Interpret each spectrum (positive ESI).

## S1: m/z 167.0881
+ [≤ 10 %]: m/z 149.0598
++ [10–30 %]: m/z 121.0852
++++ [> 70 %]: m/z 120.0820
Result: Tentatively Phenylalanine, NC(Cc1ccccc1)C(=O)O (C9H11NO2, [M+H]+). What was isolated is the M+1 isotope of that ion. Elutes at 0.7 min.

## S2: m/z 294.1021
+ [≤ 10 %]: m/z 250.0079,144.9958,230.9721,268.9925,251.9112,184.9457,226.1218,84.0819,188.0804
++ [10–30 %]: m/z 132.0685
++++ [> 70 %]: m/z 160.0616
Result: Tentatively EDTA, O=C(O)CN(CCN(CC(=O)O)CC(=O)O)CC(=O)O (C10H16N2O8, [M+H]+). What was isolated is the M+1 isotope of that ion. Elutes at 1.0 min.

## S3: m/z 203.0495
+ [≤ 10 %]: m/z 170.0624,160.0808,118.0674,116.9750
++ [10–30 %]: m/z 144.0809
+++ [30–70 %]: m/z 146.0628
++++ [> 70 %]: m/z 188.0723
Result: Probably not a sample metabolite as such: calcium adduct ion, CaC8H16OCl+. Elutes at 1.4 min.

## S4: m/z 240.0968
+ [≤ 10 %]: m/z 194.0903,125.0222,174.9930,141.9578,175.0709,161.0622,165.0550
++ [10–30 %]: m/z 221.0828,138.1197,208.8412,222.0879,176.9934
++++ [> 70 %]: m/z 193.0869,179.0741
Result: Best ion formula, uncertain: C12H15O5+. What was isolated is the M+1 isotope of that ion. Elutes at 2.7 min.

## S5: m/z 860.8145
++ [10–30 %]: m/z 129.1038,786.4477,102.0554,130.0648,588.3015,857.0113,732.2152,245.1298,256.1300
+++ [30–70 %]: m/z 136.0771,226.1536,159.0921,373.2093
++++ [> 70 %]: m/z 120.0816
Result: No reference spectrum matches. Formula: undetermined. Small ions: 129.1038 C6H13N2O+, 102.0554 C4H8NO2+. Elutes at 3.2 min.

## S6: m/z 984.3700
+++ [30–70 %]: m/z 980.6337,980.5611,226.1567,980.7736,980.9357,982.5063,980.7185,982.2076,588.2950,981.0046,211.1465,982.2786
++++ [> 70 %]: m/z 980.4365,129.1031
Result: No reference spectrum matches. Formula: undetermined. Elutes at 3.2 min.

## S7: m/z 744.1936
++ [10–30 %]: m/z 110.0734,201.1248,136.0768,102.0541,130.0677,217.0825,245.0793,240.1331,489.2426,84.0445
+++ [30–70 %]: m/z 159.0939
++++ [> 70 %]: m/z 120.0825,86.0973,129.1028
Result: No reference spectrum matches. Formula: undetermined. Small ions: 102.0541 C4H8NO2+, 86.0973 C5H12N+. Often a marker: 86.0973 (leucine or isoleucine immonium); isomers are possible. Elutes at 3.5 min.

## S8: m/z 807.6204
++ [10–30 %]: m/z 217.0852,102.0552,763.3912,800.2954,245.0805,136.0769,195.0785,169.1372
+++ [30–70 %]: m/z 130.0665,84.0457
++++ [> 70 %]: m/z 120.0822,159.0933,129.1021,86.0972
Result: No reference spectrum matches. Formula: undetermined. Small ions: 102.0552 C4H8NO2+, 86.0972 C5H12N+, 84.0457 C4H6NO+. Often a marker: 86.0972 (leucine or isoleucine immonium), 84.0457 (glutamate or glutamine fragment); isomers are possible. Elutes at 3.5 min.

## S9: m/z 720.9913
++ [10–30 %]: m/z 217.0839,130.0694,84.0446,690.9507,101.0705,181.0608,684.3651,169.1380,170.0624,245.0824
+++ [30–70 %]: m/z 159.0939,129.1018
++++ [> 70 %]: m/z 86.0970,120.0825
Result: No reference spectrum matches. Formula: undetermined. Small ions: 101.0705 C4H9N2O+, 86.0970 C5H12N+. Often a marker: 86.0970 (leucine or isoleucine immonium); isomers are possible. Elutes at 3.6 min.

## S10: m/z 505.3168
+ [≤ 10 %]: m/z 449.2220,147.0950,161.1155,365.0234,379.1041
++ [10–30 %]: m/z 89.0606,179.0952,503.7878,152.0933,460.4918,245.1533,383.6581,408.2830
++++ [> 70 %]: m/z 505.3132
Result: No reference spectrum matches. Formula: undetermined. Small ions: 89.0606 C4H9O2+. Often a marker: 89.0606 (polyethylene glycol unit); isomers are possible. Elutes at 4.0 min.

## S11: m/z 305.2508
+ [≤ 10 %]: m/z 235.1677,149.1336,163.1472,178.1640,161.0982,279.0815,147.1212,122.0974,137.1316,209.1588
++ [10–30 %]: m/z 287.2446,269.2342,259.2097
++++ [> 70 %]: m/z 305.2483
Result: Best ion formula, uncertain: C20H33O2+. A better scan would help confirm this. Elutes at 5.2 min.

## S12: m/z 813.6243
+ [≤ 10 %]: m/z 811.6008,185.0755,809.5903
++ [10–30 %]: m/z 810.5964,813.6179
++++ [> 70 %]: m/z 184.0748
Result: Likely the lipid PC 38:3 (C46H86NO8P, [M+H]+). What was isolated is the M+1 isotope of that ion. Elutes at 5.6 min.

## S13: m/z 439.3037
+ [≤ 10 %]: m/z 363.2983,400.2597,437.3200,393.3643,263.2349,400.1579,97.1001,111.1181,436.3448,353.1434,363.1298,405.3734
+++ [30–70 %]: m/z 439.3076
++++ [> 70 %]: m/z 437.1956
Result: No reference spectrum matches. Formula: undetermined. Small ions: 111.1181 C8H15+, 97.1001 C7H13+. Elutes at 5.8 min.

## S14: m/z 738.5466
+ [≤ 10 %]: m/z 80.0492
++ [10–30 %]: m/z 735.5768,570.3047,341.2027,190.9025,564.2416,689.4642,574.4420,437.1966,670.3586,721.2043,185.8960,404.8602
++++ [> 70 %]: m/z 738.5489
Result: Best ion formula, uncertain: C42H77NO7P+. A better scan would help confirm this. Elutes at 6.2 min.

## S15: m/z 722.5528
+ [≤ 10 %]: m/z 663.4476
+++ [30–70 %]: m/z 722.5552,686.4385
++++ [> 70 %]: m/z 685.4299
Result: The ion is C40H77NNaO8+. Another ion of the same compound would help confirm this. Much of the strong signal is not assigned to this ion. Elutes at 6.4 min.

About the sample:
Organism: Homo sapiens
Acquired on: maXis
Preparation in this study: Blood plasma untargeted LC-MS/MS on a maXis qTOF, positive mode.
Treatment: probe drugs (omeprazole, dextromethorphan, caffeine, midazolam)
Time: 005 min after dosing
Clinical group: before antibiotics
Material: blood plasma
Method: LC-MS/MS positive mode maXis
Title: INN - Drug Metabolism Blood
Keywords: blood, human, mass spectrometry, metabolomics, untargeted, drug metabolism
